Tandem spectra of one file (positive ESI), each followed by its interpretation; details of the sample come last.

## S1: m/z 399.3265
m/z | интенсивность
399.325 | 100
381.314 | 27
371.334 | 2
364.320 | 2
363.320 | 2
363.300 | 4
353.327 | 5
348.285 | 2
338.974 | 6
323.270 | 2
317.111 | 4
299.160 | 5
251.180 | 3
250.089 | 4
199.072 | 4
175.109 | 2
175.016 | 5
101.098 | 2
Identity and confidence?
Composition C27H43O2+; not identified further. Observed at 3.4 min.

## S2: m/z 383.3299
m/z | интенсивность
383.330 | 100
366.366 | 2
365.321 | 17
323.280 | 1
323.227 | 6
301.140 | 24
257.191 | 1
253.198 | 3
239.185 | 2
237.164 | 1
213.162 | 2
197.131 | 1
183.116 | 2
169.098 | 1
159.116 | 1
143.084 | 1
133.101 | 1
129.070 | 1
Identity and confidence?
Tentative composition C27H43O+. This spectrum alone may not be enough to confirm it. Observed at 3.5 min.

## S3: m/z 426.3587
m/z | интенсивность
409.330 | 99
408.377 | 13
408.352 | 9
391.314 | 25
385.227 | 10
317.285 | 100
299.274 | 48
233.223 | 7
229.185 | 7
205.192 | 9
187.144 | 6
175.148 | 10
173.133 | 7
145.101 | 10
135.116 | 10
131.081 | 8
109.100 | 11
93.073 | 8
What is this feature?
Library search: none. Candidate ion formulas, none certain: C25H48NO4+ (score 0.93, explains 50%). Assuming C25H48NO4+: fragment formulas: 409.330 C25H45O4+, 317.285 C22H37O+, 299.274 C22H35+, 175.148 C13H19+, 145.101 C11H13+, 135.116 C10H15+. Losses from the precursor: NH3 to 409.330. Observed at 3.5 min.

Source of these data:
Organism: Homo sapiens
Strain: HuH-7_Lok
Material: HuH-7_Lok liver cell line cells
Medium: delipidated serum DMEM
Treatment: BSA-oleate
Genotype: vector control
Dose: 200 µM oleate for 24 h
Study: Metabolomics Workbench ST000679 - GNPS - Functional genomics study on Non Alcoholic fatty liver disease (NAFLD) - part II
